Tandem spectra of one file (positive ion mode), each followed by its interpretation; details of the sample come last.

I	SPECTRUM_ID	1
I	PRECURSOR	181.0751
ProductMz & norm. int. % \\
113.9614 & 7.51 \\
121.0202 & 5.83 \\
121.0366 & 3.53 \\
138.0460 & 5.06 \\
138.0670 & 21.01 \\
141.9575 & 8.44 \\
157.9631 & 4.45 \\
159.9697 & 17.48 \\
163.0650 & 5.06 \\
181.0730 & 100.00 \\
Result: Reads as inorganic or metal-containing ion. A better scan would help confirm this. Confidence 0.59. RT 1.1 min.

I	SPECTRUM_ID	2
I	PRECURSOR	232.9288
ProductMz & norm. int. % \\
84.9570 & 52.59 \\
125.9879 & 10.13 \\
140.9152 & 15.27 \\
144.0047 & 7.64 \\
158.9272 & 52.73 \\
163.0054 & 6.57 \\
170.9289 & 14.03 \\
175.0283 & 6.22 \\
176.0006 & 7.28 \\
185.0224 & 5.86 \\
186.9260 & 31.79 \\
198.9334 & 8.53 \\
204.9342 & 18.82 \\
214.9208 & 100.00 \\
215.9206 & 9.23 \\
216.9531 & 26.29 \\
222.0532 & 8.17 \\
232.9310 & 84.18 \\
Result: Reads as inorganic or metal-containing ion. Confidence 0.80. RT 0.2 min.

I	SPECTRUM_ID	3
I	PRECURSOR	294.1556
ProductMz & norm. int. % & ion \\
132.0659 & 32.18 & C5H10NO3+ \\
160.0611 & 100.00 & C6H10NO4+ \\
161.0641 & 7.94 &  \\
247.0940 & 4.21 &  \\
Result: Likely formula C12H23NO7 ([M+H]+, ion C12H24NO7+). Class: Carboxylic acids and derivatives. Confidence 0.77. RT 0.4 min.

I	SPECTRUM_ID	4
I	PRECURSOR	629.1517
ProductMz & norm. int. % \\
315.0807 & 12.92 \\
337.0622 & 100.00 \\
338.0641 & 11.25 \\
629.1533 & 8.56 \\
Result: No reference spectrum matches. Formula candidates: C30H29O15+ (100% of fragment height). RT 0.3 min.

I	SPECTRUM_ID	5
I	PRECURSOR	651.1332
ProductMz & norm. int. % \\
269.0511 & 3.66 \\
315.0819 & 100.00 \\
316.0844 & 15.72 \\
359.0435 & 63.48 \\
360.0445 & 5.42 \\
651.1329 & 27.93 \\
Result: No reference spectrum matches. Formula candidates: C30H28NaO15+ (94% of fragment height). RT 0.3 min.

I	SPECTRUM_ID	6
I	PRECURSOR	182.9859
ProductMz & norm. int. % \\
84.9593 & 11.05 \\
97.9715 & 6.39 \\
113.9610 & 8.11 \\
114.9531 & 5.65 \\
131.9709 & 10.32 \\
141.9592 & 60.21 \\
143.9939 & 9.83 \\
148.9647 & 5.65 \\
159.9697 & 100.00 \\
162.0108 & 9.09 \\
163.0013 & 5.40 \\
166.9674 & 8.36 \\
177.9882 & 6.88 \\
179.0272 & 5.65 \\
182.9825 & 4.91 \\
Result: Reads as inorganic or metal-containing ion. Confidence 0.80. RT 0.2 min.

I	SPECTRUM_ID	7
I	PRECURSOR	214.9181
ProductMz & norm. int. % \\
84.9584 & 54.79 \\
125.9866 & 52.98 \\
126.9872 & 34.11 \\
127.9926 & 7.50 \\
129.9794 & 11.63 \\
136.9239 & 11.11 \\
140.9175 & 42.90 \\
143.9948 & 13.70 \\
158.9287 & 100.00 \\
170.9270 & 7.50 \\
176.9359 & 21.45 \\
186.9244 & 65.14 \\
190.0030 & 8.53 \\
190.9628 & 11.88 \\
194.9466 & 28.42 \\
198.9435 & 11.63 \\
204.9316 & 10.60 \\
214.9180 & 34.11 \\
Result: Reads as inorganic or metal-containing ion. Confidence 0.80. RT 0.2 min.

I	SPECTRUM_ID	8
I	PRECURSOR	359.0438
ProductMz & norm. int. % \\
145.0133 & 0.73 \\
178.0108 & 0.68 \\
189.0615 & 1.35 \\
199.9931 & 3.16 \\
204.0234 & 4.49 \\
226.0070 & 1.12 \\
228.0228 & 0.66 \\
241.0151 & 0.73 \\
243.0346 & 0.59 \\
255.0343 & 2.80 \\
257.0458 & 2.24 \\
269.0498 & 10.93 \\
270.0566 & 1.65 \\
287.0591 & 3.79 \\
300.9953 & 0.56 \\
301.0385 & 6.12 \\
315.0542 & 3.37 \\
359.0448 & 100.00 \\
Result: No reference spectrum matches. Formula candidates: C14H17O7P2+ (95% of fragment height). Neutral losses: CO2 to 315.0542. RT 0.2 min.

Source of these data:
Sample origin: Homo sapiens
Instrument: maXis
Preparation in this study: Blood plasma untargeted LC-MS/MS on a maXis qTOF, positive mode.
Run details: method: LC-MS/MS positive mode maXis; clinical group: after antibiotics; material: blood plasma; time: 030 min after dosing; treatment: probe drugs (omeprazole, dextromethorphan, caffeine, midazolam)
Study: INN - Drug Metabolism Blood
MassIVE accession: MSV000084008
